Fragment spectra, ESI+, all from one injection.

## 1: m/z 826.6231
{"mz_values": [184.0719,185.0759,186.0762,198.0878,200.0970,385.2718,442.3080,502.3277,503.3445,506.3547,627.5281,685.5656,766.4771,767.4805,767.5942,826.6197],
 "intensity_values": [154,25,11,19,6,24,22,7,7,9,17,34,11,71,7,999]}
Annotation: Tentative composition C47H87NO8P+. RT = 7.0 min

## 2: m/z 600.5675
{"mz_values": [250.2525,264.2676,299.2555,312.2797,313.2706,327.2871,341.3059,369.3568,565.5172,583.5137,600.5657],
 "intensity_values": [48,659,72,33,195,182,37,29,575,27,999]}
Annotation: Tentative composition C38H75NNaO2+. Another ion of the same compound would help confirm this. Confidence 0.86. RT = 8.1 min.
Peaks:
250.2525 C17H32N+
600.5657 C38H75NNaO2+ precursor

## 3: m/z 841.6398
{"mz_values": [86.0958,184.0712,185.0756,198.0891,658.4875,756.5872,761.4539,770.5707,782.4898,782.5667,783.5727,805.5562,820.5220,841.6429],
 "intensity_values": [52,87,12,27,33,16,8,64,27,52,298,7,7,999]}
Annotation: Mass differences fit C3H9N to 782.5667. Low-mass fragments fit 86.0958 C5H12N+. RT = 6.1 min

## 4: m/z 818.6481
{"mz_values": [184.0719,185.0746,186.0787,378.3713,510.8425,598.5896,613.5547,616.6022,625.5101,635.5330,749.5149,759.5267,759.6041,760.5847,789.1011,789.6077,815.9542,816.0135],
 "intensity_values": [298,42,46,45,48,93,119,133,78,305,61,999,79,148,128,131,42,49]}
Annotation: Tentative composition C47H89NNaO8+. Another ion of the same compound would help confirm this. Confidence 0.68. RT = 7.7 min.
Peaks:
759.6041 C45H84NaO7+
760.5847 C44H81NaO8+•
789.6077 C45H84NNaO8+•

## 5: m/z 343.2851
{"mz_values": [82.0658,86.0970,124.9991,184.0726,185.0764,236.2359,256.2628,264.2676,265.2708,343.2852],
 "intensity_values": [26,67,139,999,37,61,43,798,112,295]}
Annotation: Ranked ion formulas (unconfirmed): C21H35N4+, score 0.24. Low-mass fragments fit 86.0970 C5H12N+. RT = 5.9 min

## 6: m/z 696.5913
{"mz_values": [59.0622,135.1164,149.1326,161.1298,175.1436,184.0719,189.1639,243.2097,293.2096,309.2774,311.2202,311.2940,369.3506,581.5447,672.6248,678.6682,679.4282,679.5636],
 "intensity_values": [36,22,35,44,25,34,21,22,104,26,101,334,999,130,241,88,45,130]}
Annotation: Ion C45H78NO4+, likely [M+NH4]+ of C45H74O4; structure open. Class: Steroids and steroid derivatives. Confidence 0.90. RT = 8.8 min.
Peaks:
293.2096 C18H29O3+
311.2202 C18H31O4+
311.2940 C20H39O2+
369.3506 C27H45+
581.5447 C37H73O4+
679.5636 C45H75O4+

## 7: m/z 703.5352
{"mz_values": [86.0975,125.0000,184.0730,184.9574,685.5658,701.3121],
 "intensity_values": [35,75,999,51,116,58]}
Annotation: A weak lead: SM 33:2;O3, C38H75N2O7P, [M+H]+. Confidence 0.59. RT = 5.8 min.
Peaks:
125.0000 C2H6O4P+
184.0730 C5H15NO4P+

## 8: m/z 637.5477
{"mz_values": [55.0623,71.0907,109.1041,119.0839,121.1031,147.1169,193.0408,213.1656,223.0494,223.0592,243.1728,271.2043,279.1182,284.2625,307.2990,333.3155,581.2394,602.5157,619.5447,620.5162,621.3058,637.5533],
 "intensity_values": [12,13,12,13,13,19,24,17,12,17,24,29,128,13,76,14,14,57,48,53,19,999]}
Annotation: Low-mass fragments fit 147.1169 C11H15+. RT = 7.4 min

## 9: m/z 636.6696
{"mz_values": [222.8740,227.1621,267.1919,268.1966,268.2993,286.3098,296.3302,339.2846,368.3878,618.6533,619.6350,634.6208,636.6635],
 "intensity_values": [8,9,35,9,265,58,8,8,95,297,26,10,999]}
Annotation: Tentatively N-[(2S,3R)-3-hydroxyoctadecan-2-yl]tetracosanamide, CCCCCCCCCCCCCCCCCCCCCCCC(=O)NC(C)C(O)CCCCCCCCCCCCCCC or a related isomer (C42H85NO2, [M+H]+). Confidence 0.53. RT = 9.3 min.
Possible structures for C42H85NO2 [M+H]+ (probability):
N-[(2S,3R)-3-hydroxyoctadecan-2-yl]tetracosanamide, CCCCCCCCCCCCCCCCCCCCCCCC(=O)NC(C)C(O)CCCCCCCCCCCCCCC (53%)
N-(1-hydroxyoctadecan-2-yl)tetracosanamide, CCCCCCCCCCCCCCCCCCCCCCCC(=O)NC(CO)CCCCCCCCCCCCCCCC (5%)
something else (42%)
Peaks:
268.2993 C18H38N+
286.3098 C18H40NO+
368.3878 C24H50NO+
618.6533 C42H84NO+
619.6350 C42H83O2+
636.6635 C42H86NO2+ precursor

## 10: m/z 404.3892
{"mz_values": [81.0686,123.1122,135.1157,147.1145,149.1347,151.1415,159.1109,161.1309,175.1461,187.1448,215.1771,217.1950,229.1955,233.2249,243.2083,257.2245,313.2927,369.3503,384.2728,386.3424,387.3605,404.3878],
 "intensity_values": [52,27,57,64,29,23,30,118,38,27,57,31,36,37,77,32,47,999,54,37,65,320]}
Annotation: Ranked ion formulas (unconfirmed): C27H50NO+, score 0.92. The first would be C27H49NO as [M+H]+. If C27H50NO+: assigned ions: 387.3605 C27H47O+, 369.3503 C27H45+, 161.1309 C12H17+, 135.1157 C10H15+, 81.0686 C6H9+. Mass differences fit H2O + NH3 to 369.3503. RT = 6.0 min

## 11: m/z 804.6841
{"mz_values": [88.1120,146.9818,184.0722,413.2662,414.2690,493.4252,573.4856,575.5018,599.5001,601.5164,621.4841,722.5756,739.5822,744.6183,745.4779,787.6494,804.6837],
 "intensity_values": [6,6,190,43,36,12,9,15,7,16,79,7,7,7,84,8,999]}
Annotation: Ion C46H95NO7P+, likely [M+H]+ of C46H94NO7P; structure open. Class: Glycerophospholipids. Confidence 0.87. RT = 9.0 min.
Peaks:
184.0722 C5H15NO4P+
621.4841 C34H70O7P+
804.6837 C46H95NO7P+ precursor

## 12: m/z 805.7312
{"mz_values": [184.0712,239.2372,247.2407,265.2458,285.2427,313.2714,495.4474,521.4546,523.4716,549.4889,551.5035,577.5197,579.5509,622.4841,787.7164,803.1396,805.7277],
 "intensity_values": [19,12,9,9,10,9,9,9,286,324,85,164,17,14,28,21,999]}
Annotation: Tentative composition C51H97O6+. RT = 10.3 min.
Peaks:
523.4716 C33H63O4+
549.4889 C35H65O4+
551.5035 C35H67O4+
577.5197 C37H69O4+
787.7164 C51H95O5+
805.7277 C51H97O6+ precursor

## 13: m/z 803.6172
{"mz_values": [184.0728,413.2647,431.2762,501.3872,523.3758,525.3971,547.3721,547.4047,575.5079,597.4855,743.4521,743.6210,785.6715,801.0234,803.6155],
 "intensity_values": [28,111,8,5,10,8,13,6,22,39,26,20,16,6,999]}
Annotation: Tentative composition C50H84NaO6+. RT = 9.4 min.
Peaks:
184.0728 C9H12O4+•
501.3872 C30H54NaO4+
547.3721 C34H52NaO4+
743.6210 C47H83O6+
803.6155 C50H84NaO6+ precursor

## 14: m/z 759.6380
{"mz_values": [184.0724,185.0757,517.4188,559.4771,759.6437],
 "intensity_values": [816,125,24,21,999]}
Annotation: Probably SM 38:1;O2, C43H87N2O6P, as [M+H]+. A better scan would help confirm this. Confidence 0.87. RT = 9.9 min.
Peaks:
184.0724 C5H15NO4P+
759.6437 C43H88N2O6P+ precursor

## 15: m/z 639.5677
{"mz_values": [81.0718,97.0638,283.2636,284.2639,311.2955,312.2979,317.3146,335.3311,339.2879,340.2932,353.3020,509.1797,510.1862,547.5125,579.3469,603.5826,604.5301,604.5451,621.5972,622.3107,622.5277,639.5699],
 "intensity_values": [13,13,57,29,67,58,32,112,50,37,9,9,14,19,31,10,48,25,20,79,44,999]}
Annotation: Mass differences fit H2O + NH3 to 604.5301. RT = 7.9 min

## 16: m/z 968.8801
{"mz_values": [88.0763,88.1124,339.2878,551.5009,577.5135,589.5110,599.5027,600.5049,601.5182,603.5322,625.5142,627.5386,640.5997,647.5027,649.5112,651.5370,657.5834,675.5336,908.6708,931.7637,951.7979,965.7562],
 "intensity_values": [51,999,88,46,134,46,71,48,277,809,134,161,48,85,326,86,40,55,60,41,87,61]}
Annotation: Low-mass fragments fit 88.1124 C5H14N+, 88.0763 C4H10NO+. RT = 10.3 min

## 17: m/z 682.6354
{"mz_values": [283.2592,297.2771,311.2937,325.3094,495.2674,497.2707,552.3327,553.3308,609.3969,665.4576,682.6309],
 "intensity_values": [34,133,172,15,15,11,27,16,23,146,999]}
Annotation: Tentative composition C42H84NO5+. Confidence 0.72. RT = 7.7 min.
Peaks:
297.2771 C19H37O2+
311.2937 C20H39O2+
325.3094 C21H41O2+
682.6309 C42H84NO5+ precursor

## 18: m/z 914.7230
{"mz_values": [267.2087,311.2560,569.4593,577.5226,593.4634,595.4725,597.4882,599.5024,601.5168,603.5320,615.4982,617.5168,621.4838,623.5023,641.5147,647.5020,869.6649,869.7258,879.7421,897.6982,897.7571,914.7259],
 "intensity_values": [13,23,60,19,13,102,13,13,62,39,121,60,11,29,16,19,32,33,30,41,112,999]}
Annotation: Tentative composition C59H96NO6+. Confidence 0.89. RT = 9.5 min.
Peaks:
267.2087 C20H27+
311.2560 C19H35O3+
577.5226 C40H67NO+•
593.4634 C35H63NO6+•
595.4725 C39H63O4+
597.4882 C39H65O4+
599.5024 C39H67O4+
601.5168 C39H69O4+
603.5320 C39H71O4+
615.4982 C39H67O5+
621.4838 C41H65O4+
623.5023 C41H67O4+
641.5147 C41H69O5+
647.5020 C43H67O4+
869.6649 C57H89O6+
869.7258 C58H95NO4+•
897.6982 C59H93O6+
914.7259 C59H96NO6+ precursor

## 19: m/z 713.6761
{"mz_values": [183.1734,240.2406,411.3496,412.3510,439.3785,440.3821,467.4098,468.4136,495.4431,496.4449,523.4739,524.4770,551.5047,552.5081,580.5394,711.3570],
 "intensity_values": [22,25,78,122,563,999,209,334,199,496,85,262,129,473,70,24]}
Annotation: Ranked ion formulas (unconfirmed): C43H89N2O5+, score 0.22. RT = 9.5 min

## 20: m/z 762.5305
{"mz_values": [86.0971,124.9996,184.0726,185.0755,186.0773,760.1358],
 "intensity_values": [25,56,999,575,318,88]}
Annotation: Ion C40H77NO10P+, likely [M+H]+ of C40H76NO10P; structure open. Class: Glycerophospholipids. Confidence 0.97. RT = 6.8 min.
Peaks:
124.9996 C2H6O4P+
184.0726 C5H15NO4P+

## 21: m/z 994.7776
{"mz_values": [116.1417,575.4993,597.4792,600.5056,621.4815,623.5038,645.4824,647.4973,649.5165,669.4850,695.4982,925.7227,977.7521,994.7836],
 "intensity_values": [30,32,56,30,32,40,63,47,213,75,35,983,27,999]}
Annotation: Ion C65H104NO6+, likely [M+NH4]+ of C65H100O6; structure open. Class: Glycerolipids. A better scan would help confirm this. Confidence 0.81. RT = 10.1 min.
Peaks:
623.5038 C41H67O4+
645.4824 C43H65O4+
647.4973 C43H67O4+
649.5165 C43H69O4+
669.4850 C45H65O4+
925.7227 C61H97O6+
994.7836 C65H104NO6+ precursor

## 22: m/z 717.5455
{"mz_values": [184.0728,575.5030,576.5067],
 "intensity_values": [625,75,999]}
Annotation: Ranked ion formulas (unconfirmed): C40H78O8P+, score 0.13. RT = 6.5 min

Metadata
Preparation in this study: Serum lipid extraction.
Run type: pooled QC
Method: LC-QTOF positive mode
Study: Metabolomics Workbench ST000688 - GNPS - Biomarkers for different types of Multiple Scelerosis (MS) (BMS vs SPMS lipidomics)
